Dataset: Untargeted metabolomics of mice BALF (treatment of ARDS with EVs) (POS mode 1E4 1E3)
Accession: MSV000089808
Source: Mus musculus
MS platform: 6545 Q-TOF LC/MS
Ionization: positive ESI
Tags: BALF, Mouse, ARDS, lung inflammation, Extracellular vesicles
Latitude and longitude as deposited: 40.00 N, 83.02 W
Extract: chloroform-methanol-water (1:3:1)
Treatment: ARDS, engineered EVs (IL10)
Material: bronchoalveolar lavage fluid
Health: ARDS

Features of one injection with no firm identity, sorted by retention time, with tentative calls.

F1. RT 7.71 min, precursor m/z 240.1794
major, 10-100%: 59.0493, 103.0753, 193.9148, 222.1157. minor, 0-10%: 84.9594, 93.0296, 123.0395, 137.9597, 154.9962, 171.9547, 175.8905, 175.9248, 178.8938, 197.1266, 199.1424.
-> [M+NH4]+ of C10H22O5, probably Tetraglyme, COCCOCCOCCOCCOC. Likely class: Organooxygen compounds. This scan alone may not settle the call.
Chance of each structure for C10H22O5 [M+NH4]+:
- Tetraglyme, COCCOCCOCCOCCOC, p=87%
- none of these, p=13%

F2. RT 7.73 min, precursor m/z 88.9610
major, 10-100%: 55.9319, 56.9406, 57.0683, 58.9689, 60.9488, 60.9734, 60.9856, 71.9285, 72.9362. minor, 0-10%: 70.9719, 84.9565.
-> Likely inorganic or metal-containing ion.

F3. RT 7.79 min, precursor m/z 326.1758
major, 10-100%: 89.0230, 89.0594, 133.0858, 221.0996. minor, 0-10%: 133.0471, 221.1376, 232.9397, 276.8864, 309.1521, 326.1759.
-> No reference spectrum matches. Tentative formulas, best first: C12H28N3O5S+ (score 0.22, explains 72%).

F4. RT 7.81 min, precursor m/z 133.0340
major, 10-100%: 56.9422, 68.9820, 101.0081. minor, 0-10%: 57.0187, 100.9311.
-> Reads as magnesium adduct ion (MgC3H9O4+).

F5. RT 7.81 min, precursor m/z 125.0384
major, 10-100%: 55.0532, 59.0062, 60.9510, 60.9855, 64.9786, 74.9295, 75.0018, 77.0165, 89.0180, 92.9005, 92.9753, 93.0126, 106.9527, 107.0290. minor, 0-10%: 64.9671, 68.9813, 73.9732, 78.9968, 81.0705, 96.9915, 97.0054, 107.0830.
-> Reads as aluminium adduct ion (AlC2H10O4+).

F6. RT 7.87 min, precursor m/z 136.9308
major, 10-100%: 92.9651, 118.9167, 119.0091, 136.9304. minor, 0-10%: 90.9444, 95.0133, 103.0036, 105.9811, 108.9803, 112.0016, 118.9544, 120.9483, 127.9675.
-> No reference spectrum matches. No formula scored well.

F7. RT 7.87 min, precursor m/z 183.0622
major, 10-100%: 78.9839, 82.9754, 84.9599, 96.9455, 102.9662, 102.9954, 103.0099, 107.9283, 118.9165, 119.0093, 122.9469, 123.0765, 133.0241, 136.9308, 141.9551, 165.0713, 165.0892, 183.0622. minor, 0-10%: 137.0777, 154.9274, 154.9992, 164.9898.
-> Tentative composition C7H12NaO4+. Some main peaks are unassigned, so the spectrum may be mixed.

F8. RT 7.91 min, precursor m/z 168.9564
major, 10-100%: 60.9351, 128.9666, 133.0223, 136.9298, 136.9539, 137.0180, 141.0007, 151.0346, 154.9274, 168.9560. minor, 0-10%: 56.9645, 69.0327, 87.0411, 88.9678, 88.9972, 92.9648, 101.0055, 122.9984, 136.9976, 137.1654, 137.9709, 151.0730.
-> Likely inorganic or metal-containing ion. This scan alone may not settle the call.

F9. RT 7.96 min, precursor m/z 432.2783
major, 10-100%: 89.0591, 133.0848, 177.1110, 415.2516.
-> Fragments: 133.0848 C6H13O3+, 89.0591 C4H9O2+. [M+NH4]+ of C18H38O10, probably Nonaethylene glycol, OCCOCCOCCOCCOCCOCCOCCOCCOCCO. Likely class: Organooxygen compounds.
Chance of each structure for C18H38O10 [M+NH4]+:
- Nonaethylene glycol, OCCOCCOCCOCCOCCOCCOCCOCCOCCO, p=88%
- none of these, p=12%

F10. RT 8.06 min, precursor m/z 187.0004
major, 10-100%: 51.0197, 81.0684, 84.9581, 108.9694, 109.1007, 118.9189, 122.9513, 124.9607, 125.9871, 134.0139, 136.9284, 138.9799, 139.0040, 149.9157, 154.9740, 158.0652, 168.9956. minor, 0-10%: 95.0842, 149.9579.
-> Likely inorganic or metal-containing ion. This scan alone may not settle the call.

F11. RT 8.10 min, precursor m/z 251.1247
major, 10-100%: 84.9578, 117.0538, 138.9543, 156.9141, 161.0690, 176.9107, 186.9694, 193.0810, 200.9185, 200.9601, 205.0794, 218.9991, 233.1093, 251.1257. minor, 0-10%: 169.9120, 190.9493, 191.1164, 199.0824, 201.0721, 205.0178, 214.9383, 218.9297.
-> Tentative composition C12H20NaO4+. This scan alone may not settle the call. Some main peaks are unassigned, so the spectrum may be mixed.

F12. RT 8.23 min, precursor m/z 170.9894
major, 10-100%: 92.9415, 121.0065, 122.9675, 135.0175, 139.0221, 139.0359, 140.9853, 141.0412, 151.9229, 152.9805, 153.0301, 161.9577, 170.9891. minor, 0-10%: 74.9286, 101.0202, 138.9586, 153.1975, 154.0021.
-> Likely inorganic or metal-containing ion. This scan alone may not settle the call.

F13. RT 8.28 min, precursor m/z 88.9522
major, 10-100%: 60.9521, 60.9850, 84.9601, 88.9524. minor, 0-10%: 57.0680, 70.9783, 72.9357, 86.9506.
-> Likely inorganic or metal-containing ion.

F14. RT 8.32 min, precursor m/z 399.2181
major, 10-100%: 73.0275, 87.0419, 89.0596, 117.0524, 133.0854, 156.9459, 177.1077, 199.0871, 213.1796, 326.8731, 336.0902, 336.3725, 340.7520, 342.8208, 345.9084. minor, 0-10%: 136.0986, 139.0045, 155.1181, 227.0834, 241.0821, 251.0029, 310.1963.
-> C17H35O10+; most likely C17H34O10 as [M+H]+. No structure assigned. This scan alone may not settle the call.
Chance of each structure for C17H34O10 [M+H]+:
- O=COCCOCCOCCOCCOCCOCCOCCOCCO (in silico), p=12%
- O=C(O)CCOCCOCCOCCOCCOCCOCCOCCO, p=11%
- none of these, p=77%

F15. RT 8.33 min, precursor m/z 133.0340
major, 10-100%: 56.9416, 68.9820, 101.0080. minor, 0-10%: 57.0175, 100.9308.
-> Reads as magnesium adduct ion (MgC3H9O4+).

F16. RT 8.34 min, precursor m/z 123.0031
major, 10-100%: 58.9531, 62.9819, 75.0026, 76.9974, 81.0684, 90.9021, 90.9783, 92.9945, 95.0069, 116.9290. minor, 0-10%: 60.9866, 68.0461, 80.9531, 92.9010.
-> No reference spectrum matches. No formula scored well. Precursor loses CH2O2 to 76.9974, C2H4O2 to 62.9819.

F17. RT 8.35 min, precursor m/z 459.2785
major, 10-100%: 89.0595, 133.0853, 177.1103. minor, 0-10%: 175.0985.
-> Peaks explained: 177.1103 C8H17O4+, 133.0853 C6H13O3+, 89.0595 C4H9O2+. [M+H]+ of C20H42O11, probably decaethylene glycol, OCCOCCOCCOCCOCCOCCOCCOCCOCCOCCO. Likely class: Organooxygen compounds.
Chance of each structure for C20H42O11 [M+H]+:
- decaethylene glycol, OCCOCCOCCOCCOCCOCCOCCOCCOCCOCCO, p=90%
- none of these, p=10%

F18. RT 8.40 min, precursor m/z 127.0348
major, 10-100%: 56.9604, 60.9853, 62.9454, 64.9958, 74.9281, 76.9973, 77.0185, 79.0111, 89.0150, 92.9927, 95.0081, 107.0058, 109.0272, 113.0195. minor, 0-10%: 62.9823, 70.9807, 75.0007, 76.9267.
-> Reads as magnesium adduct ion (MgC3H7N2O2+).

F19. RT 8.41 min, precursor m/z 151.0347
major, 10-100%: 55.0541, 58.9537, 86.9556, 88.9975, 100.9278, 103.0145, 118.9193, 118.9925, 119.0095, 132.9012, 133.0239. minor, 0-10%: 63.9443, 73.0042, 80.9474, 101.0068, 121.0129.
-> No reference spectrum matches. No formula scored well. Precursor loses H2O to 133.0239, CH4O to 119.0095.

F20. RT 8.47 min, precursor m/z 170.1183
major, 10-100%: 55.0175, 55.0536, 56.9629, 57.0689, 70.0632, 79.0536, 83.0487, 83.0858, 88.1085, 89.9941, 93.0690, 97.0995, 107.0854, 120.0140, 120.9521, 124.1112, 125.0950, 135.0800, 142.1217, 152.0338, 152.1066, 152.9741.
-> Fragment formulas: 125.0950 C8H13O+, 83.0858 C6H11+, 55.0536 C4H7+. Tentative composition C9H16NO2+.

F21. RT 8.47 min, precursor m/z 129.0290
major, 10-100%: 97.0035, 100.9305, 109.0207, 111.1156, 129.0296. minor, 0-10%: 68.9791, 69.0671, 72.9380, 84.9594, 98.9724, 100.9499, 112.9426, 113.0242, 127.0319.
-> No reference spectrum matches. No formula scored well. Precursor loses CH4O to 97.0035.

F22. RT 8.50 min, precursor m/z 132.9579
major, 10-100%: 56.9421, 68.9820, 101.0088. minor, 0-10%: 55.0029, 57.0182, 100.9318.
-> Likely inorganic or metal-containing ion.
